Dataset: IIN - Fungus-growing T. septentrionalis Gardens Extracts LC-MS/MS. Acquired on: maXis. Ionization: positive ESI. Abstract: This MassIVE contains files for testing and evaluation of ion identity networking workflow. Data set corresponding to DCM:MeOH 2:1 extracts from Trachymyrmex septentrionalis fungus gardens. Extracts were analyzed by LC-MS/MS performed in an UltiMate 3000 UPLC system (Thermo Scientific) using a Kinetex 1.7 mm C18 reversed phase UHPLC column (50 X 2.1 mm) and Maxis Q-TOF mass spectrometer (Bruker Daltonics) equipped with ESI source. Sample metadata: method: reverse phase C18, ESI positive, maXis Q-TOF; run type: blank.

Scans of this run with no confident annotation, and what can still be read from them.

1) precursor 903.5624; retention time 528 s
very strong	305.9787
strong	625.2719, 566.2393, 538.2673 [C33H36N3O4+]
medium	736.6322, 626.2711, 597.3518, 565.2470 [C33H33N4O5+], 563.1396, 509.4691, 503.2356 [C33H31N2O3+], 383.0059, 307.1030 [C13H15N4O5+], 164.0064
-> Tentative composition C55H75N4O7+. This scan alone may not settle the call. (p = 0.69).
Candidates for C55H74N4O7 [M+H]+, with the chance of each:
- C=Cc1c(C)c2cc3nc(c4c5nc(cc6[nH]c(cc1[nH]2)c(C)c6CC)C(C)=C5C(=O)OC4(O)C(=O)OC)C(CCC(=O)OCC=C(C)CCCC(C)CCCC(C)CCCC(C)C)C3C: 9%
- C=Cc1c(C)c2cc3nc(c4c5nc(cc6[nH]c(cc1[nH]2)c(C)c6CC)C(C)=C5C1(O)OOC41C(=O)OC)C(CCC(=O)OCC=C(C)CCCC(C)CCCC(C)CCCC(C)C)C3C: 3%
- not listed: 88%

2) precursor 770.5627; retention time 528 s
very strong	184.0743
medium	709.0040, 627.5358 [C41H71O4+], 511.2347, 293.2142, 268.0948, 247.8464, 195.0133, 191.0878, 185.0811 [C9H13O4+], 184.0474, 179.1474, 131.0861 [C10H11+], 124.9971
-> Tentative composition C43H81NO8P+. (p = 0.57)

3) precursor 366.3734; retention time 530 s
very strong	284.2956 [C18H38NO+ loss of C6H10]
medium	366.3766 [C24H48NO+ (precursor)], 285.2960
weak	286.2929, 266.2791, 236.0541, 222.1919, 218.8665, 200.9582, 189.8806, 135.1211, 116.1041, 110.1031, 102.0864
-> Tentative composition C24H48NO+. This scan alone may not settle the call. (p = 0.87).
Candidates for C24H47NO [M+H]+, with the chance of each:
- N-cyclohexyloctadecanamide, CCCCCCCCCCCCCCCCCC(=O)NC1CCCCC1: 18%
- N-cyclohexyl-7-ethyl-2-pentylundecanamide, CCCCCC(CCCCC(CC)CCCC)C(=O)NC1CCCCC1: 3%
- N-(3-ethylcyclobutyl)octadecanamide, CCCCCCCCCCCCCCCCCC(=O)NC1CC(CC)C1: 3%
- not listed: 76%
